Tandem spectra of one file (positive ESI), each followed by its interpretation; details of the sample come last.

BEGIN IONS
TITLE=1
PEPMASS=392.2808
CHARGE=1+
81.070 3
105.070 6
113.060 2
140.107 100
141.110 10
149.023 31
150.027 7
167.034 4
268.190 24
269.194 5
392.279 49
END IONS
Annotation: Small ions: 105.070 C8H9+. Ranked ion formulas (unconfirmed): C23H38NO4+ (score 0.48, explains 78%). Observed at 4.4 min.

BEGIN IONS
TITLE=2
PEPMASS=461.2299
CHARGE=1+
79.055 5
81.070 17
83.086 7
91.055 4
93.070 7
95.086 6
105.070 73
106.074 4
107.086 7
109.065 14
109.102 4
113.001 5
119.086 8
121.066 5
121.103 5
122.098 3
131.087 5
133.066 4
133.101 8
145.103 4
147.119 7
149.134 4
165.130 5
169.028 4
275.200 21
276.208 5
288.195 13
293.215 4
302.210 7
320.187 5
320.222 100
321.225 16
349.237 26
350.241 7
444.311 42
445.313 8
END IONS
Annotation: Small ions: 133.101 C10H13+, 119.086 C9H11+, 107.086 C8H11+, 105.070 C8H9+, 95.086 C7H11+, 93.070 C7H9+, 83.086 C6H11+, 81.070 C6H9+, 79.055 C6H7+. Observed at 4.4 min.

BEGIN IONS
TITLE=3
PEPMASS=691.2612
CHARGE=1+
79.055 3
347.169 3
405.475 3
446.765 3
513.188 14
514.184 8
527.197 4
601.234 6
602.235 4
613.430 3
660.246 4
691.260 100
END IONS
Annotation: Small ions: 79.055 C6H7+. Ranked ion formulas (unconfirmed): C38H40N2NaO9+ (score 0.12, explains 78%). Observed at 4.4 min.

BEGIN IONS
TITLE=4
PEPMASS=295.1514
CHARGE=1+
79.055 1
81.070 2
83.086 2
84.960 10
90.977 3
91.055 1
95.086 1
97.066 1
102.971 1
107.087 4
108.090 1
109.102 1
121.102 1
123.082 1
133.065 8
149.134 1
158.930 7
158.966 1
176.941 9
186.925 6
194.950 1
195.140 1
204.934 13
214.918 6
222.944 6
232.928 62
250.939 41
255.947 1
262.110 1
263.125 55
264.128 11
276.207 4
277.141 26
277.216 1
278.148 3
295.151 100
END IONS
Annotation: Ion C14H24NaO5+, likely [M+Na]+ of C14H24O5; structure open. Observed at 4.5 min.

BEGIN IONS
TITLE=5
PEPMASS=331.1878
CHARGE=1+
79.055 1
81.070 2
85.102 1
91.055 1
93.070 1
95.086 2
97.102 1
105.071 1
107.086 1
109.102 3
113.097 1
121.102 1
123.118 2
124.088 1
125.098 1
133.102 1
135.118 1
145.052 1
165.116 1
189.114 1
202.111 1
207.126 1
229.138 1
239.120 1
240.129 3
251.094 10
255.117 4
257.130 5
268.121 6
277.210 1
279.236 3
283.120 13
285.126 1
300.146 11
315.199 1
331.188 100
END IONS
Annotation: The ion is C18H28NaO4+. Another ion of the same compound would help confirm this. Observed at 4.4 min.

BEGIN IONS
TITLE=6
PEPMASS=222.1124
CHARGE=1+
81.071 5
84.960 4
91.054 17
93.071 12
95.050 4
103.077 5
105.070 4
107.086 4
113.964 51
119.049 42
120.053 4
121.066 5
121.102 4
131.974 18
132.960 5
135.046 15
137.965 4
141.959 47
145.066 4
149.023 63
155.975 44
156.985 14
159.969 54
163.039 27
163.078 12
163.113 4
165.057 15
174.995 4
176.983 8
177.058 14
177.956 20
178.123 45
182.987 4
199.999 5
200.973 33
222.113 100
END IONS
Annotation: The ion is C12H16NO3+. A better scan would help confirm this. Observed at 4.4 min.

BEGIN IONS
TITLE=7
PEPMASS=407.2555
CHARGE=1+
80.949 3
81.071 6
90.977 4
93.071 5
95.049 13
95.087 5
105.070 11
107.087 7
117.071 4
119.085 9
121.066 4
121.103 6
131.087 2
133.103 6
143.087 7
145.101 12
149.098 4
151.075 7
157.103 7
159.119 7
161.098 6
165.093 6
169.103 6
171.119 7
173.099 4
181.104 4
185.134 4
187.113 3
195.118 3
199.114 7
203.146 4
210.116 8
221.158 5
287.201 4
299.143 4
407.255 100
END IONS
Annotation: Small ions: 145.101 C11H13+, 119.085 C9H11+, 117.071 C9H9+, 105.070 C8H9+, 93.071 C7H9+, 81.071 C6H9+. Observed at 4.4 min.

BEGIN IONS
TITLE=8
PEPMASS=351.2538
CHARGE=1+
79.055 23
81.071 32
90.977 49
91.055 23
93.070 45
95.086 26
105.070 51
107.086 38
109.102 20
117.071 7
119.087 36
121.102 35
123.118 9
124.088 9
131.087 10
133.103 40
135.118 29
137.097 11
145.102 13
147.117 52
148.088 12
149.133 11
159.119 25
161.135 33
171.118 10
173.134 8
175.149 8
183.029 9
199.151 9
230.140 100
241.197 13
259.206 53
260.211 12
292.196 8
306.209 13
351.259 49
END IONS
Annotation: The ion is C21H35O4+. Observed at 4.3 min.

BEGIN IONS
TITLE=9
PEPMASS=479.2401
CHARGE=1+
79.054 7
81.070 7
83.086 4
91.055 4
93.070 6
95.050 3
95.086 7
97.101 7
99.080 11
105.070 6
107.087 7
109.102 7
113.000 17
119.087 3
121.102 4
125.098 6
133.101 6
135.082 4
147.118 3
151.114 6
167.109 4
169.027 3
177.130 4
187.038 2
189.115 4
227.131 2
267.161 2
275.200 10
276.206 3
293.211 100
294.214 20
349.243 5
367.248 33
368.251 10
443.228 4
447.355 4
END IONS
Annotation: Small ions: 133.101 C10H13+, 105.070 C8H9+, 97.101 C7H13+, 95.086 C7H11+, 93.070 C7H9+, 81.070 C6H9+, 79.054 C6H7+. Observed at 4.3 min.

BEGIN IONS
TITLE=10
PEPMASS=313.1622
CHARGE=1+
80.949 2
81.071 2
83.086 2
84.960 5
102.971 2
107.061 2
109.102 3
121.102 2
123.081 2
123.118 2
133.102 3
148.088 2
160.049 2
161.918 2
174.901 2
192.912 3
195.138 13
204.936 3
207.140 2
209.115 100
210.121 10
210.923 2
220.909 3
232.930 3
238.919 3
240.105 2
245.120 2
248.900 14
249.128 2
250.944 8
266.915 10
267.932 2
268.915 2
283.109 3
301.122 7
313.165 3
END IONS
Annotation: Best ion formula, uncertain: C14H26NaO6+. Another ion of the same compound would help confirm this. Estimated probability 0.73. Observed at 4.3 min.
Peak assignments: 195.138 C12H19O2+ | 209.115 C10H18NaO3+ | 313.165 precursor

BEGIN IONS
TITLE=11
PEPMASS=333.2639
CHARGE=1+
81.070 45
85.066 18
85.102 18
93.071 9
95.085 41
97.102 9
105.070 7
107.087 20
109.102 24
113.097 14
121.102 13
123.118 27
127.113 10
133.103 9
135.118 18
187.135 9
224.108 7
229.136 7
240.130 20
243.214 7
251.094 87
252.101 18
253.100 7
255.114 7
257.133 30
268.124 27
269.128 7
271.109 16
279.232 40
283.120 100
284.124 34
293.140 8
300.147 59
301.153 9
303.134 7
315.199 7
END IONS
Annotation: The ion is C18H37O5+. A better scan would help confirm this. Observed at 4.4 min.

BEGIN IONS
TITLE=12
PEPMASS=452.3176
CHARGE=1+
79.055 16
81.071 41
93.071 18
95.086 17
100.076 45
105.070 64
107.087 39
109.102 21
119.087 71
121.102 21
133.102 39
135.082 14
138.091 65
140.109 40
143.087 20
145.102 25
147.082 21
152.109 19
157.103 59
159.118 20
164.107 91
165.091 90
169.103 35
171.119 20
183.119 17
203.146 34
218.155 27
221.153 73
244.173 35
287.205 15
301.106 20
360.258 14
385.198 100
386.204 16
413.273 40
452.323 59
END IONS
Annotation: Small ions: 164.107 C10H14NO+, 145.102 C11H13+, 121.102 C9H13+, 105.070 C8H9+, 100.076 C5H10NO+, 95.086 C7H11+, 93.071 C7H9+, 81.071 C6H9+, 79.055 C6H7+. Observed at 4.4 min.

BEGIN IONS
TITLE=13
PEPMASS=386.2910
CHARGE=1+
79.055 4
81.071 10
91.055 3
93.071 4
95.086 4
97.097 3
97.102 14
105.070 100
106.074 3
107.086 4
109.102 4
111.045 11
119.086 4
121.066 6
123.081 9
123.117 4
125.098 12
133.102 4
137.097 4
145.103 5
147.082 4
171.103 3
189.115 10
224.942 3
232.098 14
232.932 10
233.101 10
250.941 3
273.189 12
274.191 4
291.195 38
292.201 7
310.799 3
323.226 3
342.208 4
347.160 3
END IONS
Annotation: Small ions: 123.081 C8H11O+, 121.066 C8H9O+, 105.070 C8H9+, 81.071 C6H9+. Ranked ion formulas (unconfirmed): C21H40NO5+ (score 0.46, explains 54%). Observed at 4.4 min.

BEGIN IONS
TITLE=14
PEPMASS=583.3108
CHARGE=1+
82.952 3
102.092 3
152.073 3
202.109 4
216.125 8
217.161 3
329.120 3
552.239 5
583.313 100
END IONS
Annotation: Best ion formula, uncertain: C28H48NaO11+. Another ion of the same compound would help confirm this. Observed at 4.4 min.

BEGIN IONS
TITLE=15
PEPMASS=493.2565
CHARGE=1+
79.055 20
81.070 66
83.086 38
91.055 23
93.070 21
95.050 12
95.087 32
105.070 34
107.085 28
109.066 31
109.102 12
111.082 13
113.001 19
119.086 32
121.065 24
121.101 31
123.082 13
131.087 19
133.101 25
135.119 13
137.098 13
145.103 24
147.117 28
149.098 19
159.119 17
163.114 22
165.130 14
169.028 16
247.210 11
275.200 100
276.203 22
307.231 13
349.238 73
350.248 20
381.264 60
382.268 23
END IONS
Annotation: Small ions: 147.117 C11H15+, 133.101 C10H13+, 121.101 C9H13+, 121.065 C8H9O+, 119.086 C9H11+, 107.085 C8H11+, 105.070 C8H9+, 95.050 C6H7O+, 93.070 C7H9+, 83.086 C6H11+, 81.070 C6H9+. Observed at 4.4 min.

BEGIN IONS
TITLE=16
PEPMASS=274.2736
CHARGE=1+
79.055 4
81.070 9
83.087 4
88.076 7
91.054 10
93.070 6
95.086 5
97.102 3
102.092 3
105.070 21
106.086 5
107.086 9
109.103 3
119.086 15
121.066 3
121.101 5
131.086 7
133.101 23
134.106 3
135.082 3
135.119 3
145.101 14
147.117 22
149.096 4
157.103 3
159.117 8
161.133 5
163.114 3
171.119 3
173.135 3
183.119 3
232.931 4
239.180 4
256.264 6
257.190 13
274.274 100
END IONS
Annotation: The ion is C16H36NO2+. Observed at 4.4 min.

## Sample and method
Source: Zea mays with Bacillus subtilis
Instrument: Q-Exactive
Preparation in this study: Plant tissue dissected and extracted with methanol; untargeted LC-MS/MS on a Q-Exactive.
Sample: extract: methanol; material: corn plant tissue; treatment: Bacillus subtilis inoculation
Dataset: Corn-Bacillus Interaction V
Keywords: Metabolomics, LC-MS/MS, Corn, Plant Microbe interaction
